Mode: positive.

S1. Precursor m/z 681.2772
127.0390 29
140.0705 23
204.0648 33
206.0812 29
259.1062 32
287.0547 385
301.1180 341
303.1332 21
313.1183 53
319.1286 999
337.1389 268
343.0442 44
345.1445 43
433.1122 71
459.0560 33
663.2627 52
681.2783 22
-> Formula candidates: C37H42N2NaO9+ 0.38; C34H41N4O11+ 0.17. Retention time: 4.4 min.

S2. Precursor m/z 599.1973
107.0495 999 C7H7O+ hydroxybenzyl
235.0600 182 C12H11O5+
259.0598 224 C14H11O5+
277.0706 152 C14H13O6+
299.0909 127 C17H15O5+
301.0707 257 C16H13O6+
311.0909 123 C18H15O5+
329.1017 366 C18H17O6+
341.1018 396 C19H17O6+
353.1016 634
365.1017 453
377.1023 150
383.1123 569
395.1122 686
407.1123 571
413.1235 226
419.1115 598 C24H19O7+
425.1228 266
431.1342 642 C22H23O9+
443.1354 169
449.1234 488 C25H21O8+
461.1264 343
467.1342 219 C25H23O9+
479.1336 306 C26H23O9+
485.1448 170 C25H25O10+
491.1331 140
497.1444 355 C26H25O10+
509.1442 183 C27H25O10+ loss of H10O5
-> Likely Phloretin + C-Hex, C-Hex, O=C(CCc1ccc(O)cc1)c1c(O)c(C2OC(CO)C(O)C(O)C2O)c(O)c(C2OC(CO)C(O)C(O)C2O)c1O (C27H34O15, [M+H]+). Likely class: Linear 1,3-diarylpropanoids. Retention time: 4.4 min.
Candidates for C27H34O15 [M+H]+, with the chance of each: Phloretin + C-Hex, C-Hex, O=C(CCc1ccc(O)cc1)c1c(O)c(C2OC(CO)C(O)C(O)C2O)c(O)c(C2OC(CO)C(O)C(O)C2O)c1O (0.75); O=C(CCc1cc(C2OC(CO)C(O)C(O)C2O)c(O)c(C2OC(CO)C(O)C(O)C2O)c1)c1c(O)cc(O)cc1O (0.04); none of these (0.21)

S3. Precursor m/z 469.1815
71.0497 23
81.0340 132 C5H5O+
83.0495 58 C5H7O+
99.0447 45 C5H7O2+
103.0394 22
109.0285 84 C6H5O2+
117.0546 39
127.0390 41 C6H7O3+
175.0867 33
191.0814 554 C10H11N2O2+
207.0650 21
271.1076 35
289.1181 213 C15H17N2O4+
307.1286 999 C15H19N2O5+
325.1392 892 C15H21N2O6+
331.1284 220 C17H19N2O5+
349.1390 148 C17H21N2O6+
371.1605 61 C20H23N2O5+ loss of CH6O5
389.1701 101 C20H25N2O6+ loss of CH4O4
397.1399 152 C21H21N2O6+ loss of H8O4
415.1497 247 C21H23N2O7+ loss of 3 H2O
433.1602 241 C21H25N2O8+ loss of 2 H2O
451.1707 248 C21H27N2O9+ loss of H2O
-> Best ion formula, uncertain: C21H29N2O10+. Retention time: 4.5 min.

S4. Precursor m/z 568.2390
85.0289 27
123.0442 42 C7H7O2+
145.0495 27
161.0599 52 C10H9O2+
167.0702 999 C9H11O3+
175.0753 234 C11H11O2+
179.0700 140 C10H11O3+
180.0864 35
187.0753 114 C12H11O2+
191.0700 123 C11H11O3+
193.0857 37
199.0753 47 C13H11O2+
205.0861 74 C12H13O3+
209.0807 31
217.0860 32
223.0963 26
257.0804 137 C15H13O4+
281.1166 40 C18H17O3+
309.1123 105 C19H17O4+
321.1118 45
326.1144 21
339.1227 27
341.1381 274 C20H21O5+
344.1247 27
353.1381 106
359.1482 148 C20H23O6+
371.1486 159 C21H23O6+
389.1592 20
-> Tentatively Scorzonoside, COc1cc(C2Oc3c(OC)cc(C=CCO)cc3C2CO)cc(OC)c1OC1OC(CO)C(O)C(O)C1O or a related isomer (C27H34O12, [M+NH4]+). Retention time: 4.5 min.
Candidates for C27H34O12 [M+NH4]+, with the chance of each: Scorzonoside, COc1cc(C2Oc3c(OC)cc(C=CCO)cc3C2CO)cc(OC)c1OC1OC(CO)C(O)C(O)C1O (0.13); COc1cc(C2Oc3c(OC)cc(C=CCO)cc3C2COC2OC(CO)C(O)C(O)C2O)cc(OC)c1O (0.04); none of these (0.83)

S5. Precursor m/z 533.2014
85.0290 30
107.0495 29
161.0597 128 C10H9O2+
167.0702 999 C9H11O3+
175.0753 255 C11H11O2+
177.0547 23
187.0754 275 C12H11O2+
189.0906 27
191.0702 127 C11H11O3+
199.0753 97 C13H11O2+
209.0807 27
249.0910 26
261.0913 31
277.0858 28
281.1171 89 C18H17O3+
289.0853 48 C19H13O3+
293.1171 32
309.1116 169 C19H17O4+
321.1123 163 C20H17O4+
322.1196 25
325.1434 22
326.1147 26
341.1381 282 C20H21O5+
353.1382 171 C21H21O5+
-> Tentatively COc1cc(C2Oc3c(OC)cc(C=CCO)cc3C2COC2OC(CO)C(O)C(O)C2O)cc(OC)c1O or a related isomer (C27H34O12, [M+H-H2O]+). Likely class: 2-arylbenzofuran flavonoids. Retention time: 4.5 min.

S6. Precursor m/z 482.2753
70.0658 159 C4H8N+
85.0288 18 C4H5O2+
93.0704 8 C7H9+
97.0288 11 C5H5O2+
107.0856 12 C8H11+
109.0286 9 C6H5O2+
121.1013 10 C9H13+
127.0393 19 C6H7O3+
128.0706 11 C6H10NO2+
130.0863 56 C6H12NO2+
133.1012 76 C10H13+
135.0808 28 C9H11O+
135.1164 18 C10H15+
137.0961 80 C9H13O+
145.0493 16 C6H9O4+
149.1327 20 C11H17+
153.1274 172 C10H17O+
173.1324 15 C13H17+
187.0599 10 C8H11O5+
191.1429 64 C13H19O+
205.0704 10 C8H13O6+
207.0649 12 C11H11O4+
209.1532 25 C13H21O2+
232.1188 9 C10H18NO5+
256.1178 25 C12H18NO5+
274.1283 103 C12H20NO6+
292.1388 144 C12H22NO7+
482.2748 999 C25H40NO8+ precursor
-> Best ion formula, uncertain: C25H40NO8+. Retention time: 4.5 min.

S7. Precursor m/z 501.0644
147.0441 999 C9H7O2+
207.0647 75 C11H11O4+
211.0905 62
219.0191 74
242.9996 111
287.0550 277 C15H11O6+
325.0316 897 C15H10NaO7+
384.9586 85
401.0490 66
419.0507 94
460.1941 129
501.0642 134 C21H18NaO13+ precursor
-> Best ion formula, uncertain: C21H18NaO13+. A better scan would help confirm this. Retention time: 4.6 min.

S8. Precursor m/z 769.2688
58.0783 44
63.9403 43
105.0192 66 C3H5O4+
351.1040 88 C15H20NaO8+
365.1224 113
384.1785 62 C19H28O8+•
410.1330 177 C21H23NaO7+•
605.5655 62
607.2128 388 C31H36NaO11+
769.2681 999 C37H46NaO16+ precursor
-> Tentatively COc1cc(C2OC(c3cc(OC)c(OC(CO)C(O)c4ccc(OC5OC(CO)C(O)C(O)C5O)c(OC)c4)c(OC)c3)C3COCC23)ccc1O or a related isomer (C37H46O16, [M+Na]+). Retention time: 4.8 min.

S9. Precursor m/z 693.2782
166.0867 27
204.0655 142 C11H10NO3+
259.1085 40 C14H15N2O3+
299.0555 20
300.0597 22
301.1182 446 C16H17N2O4+
319.1288 999 C16H19N2O5+
325.1183 55 C18H17N2O4+
336.8684 21
336.9026 20
337.1392 187 C16H21N2O6+
357.1442 25
675.2646 25
-> Best ion formula, uncertain: C35H41N4O11+. Likely class: Tetrapyrroles and derivatives. Retention time: 4.8 min.

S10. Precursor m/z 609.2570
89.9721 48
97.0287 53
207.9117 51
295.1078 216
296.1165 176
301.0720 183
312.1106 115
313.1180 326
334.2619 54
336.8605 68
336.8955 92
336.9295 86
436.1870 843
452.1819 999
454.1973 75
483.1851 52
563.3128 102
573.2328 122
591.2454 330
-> Precursor loses H2O to 591.2454. Formula candidates: C34H38N2NaO7+ 0.82. If right, neutral C34H38N2O7, [M+Na]+. If C34H38N2NaO7+: peaks explained: 591.2454 C34H36N2NaO6+, 454.1973 C27H29NNaO4+, 452.1819 C27H27NNaO4+, 436.1870 C27H27NNaO3+, 313.1180 C17H17N2O4+, 301.0720 C16H13O6+, 295.1078 C17H15N2O3+, 97.0287 C5H5O2+. Retention time: 4.8 min.

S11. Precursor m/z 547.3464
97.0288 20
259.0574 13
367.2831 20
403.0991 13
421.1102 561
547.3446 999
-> Best ion formula, uncertain: C26H52NaO10+. A better scan would help confirm this. Retention time: 4.8 min.

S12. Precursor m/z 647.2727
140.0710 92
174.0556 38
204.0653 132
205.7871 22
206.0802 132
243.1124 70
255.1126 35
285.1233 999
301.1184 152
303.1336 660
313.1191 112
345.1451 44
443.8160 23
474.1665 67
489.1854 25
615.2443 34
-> Fragments with one fitting formula: 140.0710 C7H10NO2+. Formula candidates: C37H40N2NaO7+ 0.09. Retention time: 4.9 min.

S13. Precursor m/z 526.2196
140.0709 58 C7H10NO2+
174.0549 30
204.0657 30
261.1233 26
278.0667 25
309.1228 51 C18H17N2O3+
312.1110 21
313.1181 157 C17H17N2O4+
325.1183 207 C18H17N2O4+
331.1299 26
335.1025 84 C19H15N2O4+
345.1446 27
353.1130 999 C19H17N2O5+
355.1270 54
385.1391 159 C20H21N2O6+
466.1952 23
494.1919 399 C26H28N3O7+ loss of CH4O
-> Best ion formula, uncertain: C27H32N3O8+. Retention time: 4.9 min.

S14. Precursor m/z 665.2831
124.0757 49 C7H10NO+
204.0659 62 C11H10NO3+
206.0810 51 C11H12NO3+
259.1075 54 C14H15N2O3+
269.1290 36
287.0556 21
287.1404 29
297.1237 54 C17H17N2O3+
301.1183 584 C16H17N2O4+
303.0507 23
319.1291 999 C16H19N2O5+
329.1142 24
329.1490 48 C18H21N2O4+
337.1391 171 C16H21N2O6+
555.2162 22
615.2383 21
-> Best ion formula, uncertain: C34H41N4O10+. A better scan would help confirm this. Retention time: 4.9 min.

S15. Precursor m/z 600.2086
128.0707 111 C6H10NO2+
269.0806 999 C16H13O4+
296.1115 34
314.1232 48 C14H20NO7+
332.1348 121 C14H22NO8+
481.0865 68
554.2017 94 C29H32NO10+ loss of CH2O2
579.2567 24
579.7590 22
588.2543 24
588.7657 48
600.2048 515 C30H34NO12+ precursor
-> Best ion formula, uncertain: C30H34NO12+. Retention time: 5.0 min.

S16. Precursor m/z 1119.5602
85.0290 195 C4H5O2+
95.0860 92 C7H11+
129.0549 137 C6H9O3+
133.1012 63 C10H13+
141.0181 313 C6H5O4+
149.1324 145 C11H17+
161.1321 82 C12H17+
163.0599 72 C6H11O5+
175.1481 69 C13H19+
177.1273 86 C12H17O+
189.1637 223 C14H21+
201.1633 66 C15H21+
203.1433 104 C14H19O+
203.1801 82 C15H23+
205.1584 71 C14H21O+
207.1745 186 C14H23O+
217.1589 76 C15H21O+
219.1742 63 C15H23O+
231.1735 146 C16H23O+
271.2053 61 C19H27O+
379.2989 106 C27H39O+
407.3321 59 C29H43O+
419.3304 676 C30H43O+
437.3414 999 C30H45O2+
455.3526 85 C30H47O3+
595.3608 107
599.3920 65
617.4025 89 C36H57O8+
-> Tentatively Lablaboside B, CC1OC(OC2C(OC3C(OC4CCC5(C)C(CCC6(C)C5CC=C5C7CC(C)(C)CCC7(C(=O)OC7OC(CO)C(O)C(O)C7O)CCC56C)C4(C)CO)OC(C(=O)O)C(O)C3O)OC(CO)C(O)C2O)C(O)C(O)C1O or a related isomer (C54H86O24, [M+H]+). Likely class: Prenol lipids. Retention time: 5.0 min.

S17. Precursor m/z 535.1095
69.0342 38
85.0289 103 C4H5O2+
105.0184 39
109.0287 58 C6H5O2+
124.1030 24
127.0391 128 C6H7O3+
137.0602 27
145.0500 35
153.0539 27
165.8670 26
287.0551 999 C15H11O6+
299.0536 26
349.8744 26
355.2963 39
373.3071 30
-> Likely UNII-Y21Y84KXUM, O=C(O)CC(=O)OCC1OC(Oc2c(-c3ccc(O)cc3)oc3cc(O)cc(O)c3c2=O)C(O)C(O)C1O or a close isomer (C24H22O14, [M+H]+). Likely class: Flavonoids. Retention time: 5.0 min.
Candidates for C24H22O14 [M+H]+, with the chance of each: UNII-Y21Y84KXUM, O=C(O)CC(=O)OCC1OC(Oc2c(-c3ccc(O)cc3)oc3cc(O)cc(O)c3c2=O)C(O)C(O)C1O (0.74); none of these (0.26)

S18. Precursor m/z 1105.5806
85.0289 440 C4H5O2+
95.0859 96 C7H11+
109.1014 128 C8H13+
111.0443 131 C6H7O2+
129.0547 301 C6H9O3+
141.0182 238 C6H5O4+
147.0651 168 C6H11O4+
149.1325 102 C11H17+
159.0288 96 C6H7O5+
163.0600 85 C6H11O5+
163.1481 92 C12H19+
175.1480 91 C13H19+
177.1638 87 C13H21+
189.1638 107 C14H21+
201.1637 90 C15H21+
203.1794 148 C15H23+
205.1587 108 C14H21O+
215.1795 131 C16H23+
219.1744 136 C15H23O+
233.1899 123 C16H25O+
305.0867 79 C12H17O9+
381.3147 102 C27H41O+
403.3354 94 C30H43+
409.3461 91 C29H45O+
421.3463 687 C30H45O+
439.3569 999 C30H47O2+
457.3669 117 C30H49O3+
597.3790 93
-> Tentatively CC1OC(OC2C(OC3C(OC4CCC5(C)C(CCC6(C)C5CC=C5C7CC(C)(CO)CC(OC8OC(C)C(O)C(O)C8O)C7(C)CCC56C)C4(C)CO)OC(C(=O)O)C(O)C3O)OC(CO)C(O)C2O)C(O)C(O)C1O or a related isomer (C54H88O23, [M+H]+). Likely class: Prenol lipids. Retention time: 5.0 min.

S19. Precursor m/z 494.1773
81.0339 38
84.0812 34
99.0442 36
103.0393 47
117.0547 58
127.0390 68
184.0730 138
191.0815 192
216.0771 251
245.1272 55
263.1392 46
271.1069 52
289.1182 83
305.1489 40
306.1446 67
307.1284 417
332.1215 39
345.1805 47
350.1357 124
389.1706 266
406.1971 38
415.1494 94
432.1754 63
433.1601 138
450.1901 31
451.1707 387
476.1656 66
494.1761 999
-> Precursor loses H2O to 476.1656, HNCO to 451.1707. Formula candidates: C22H28N3O10+ 0.61. If right, neutral C22H27N3O10, [M+H]+. If C22H28N3O10+: peaks explained: 476.1656 C22H26N3O9+, 451.1707 C21H27N2O9+, 433.1601 C21H25N2O8+, 432.1754 C21H26N3O7+, 415.1494 C21H23N2O7+, 406.1971 C20H28N3O6+, 389.1706 C20H25N2O6+, 350.1357 C16H20N3O6+, 345.1805 C19H25N2O4+, 307.1284 C15H19N2O5+, 306.1446 C15H20N3O4+, 305.1489 C16H21N2O4+, 289.1182 C15H17N2O4+, 271.1069 C15H15N2O3+, 263.1392 C14H19N2O3+, 216.0771 C11H10N3O2+, 191.0815 C10H11N2O2+, 127.0390 C6H7O3+, 117.0547 C5H9O3+, 103.0393 C4H7O3+, 99.0442 C5H7O2+, 84.0812 C5H10N+, 81.0339 C5H5O+. Retention time: 5.1 min.

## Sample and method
Species: Dalea mollis
Acquired on: Orbitrap Fusion
Sample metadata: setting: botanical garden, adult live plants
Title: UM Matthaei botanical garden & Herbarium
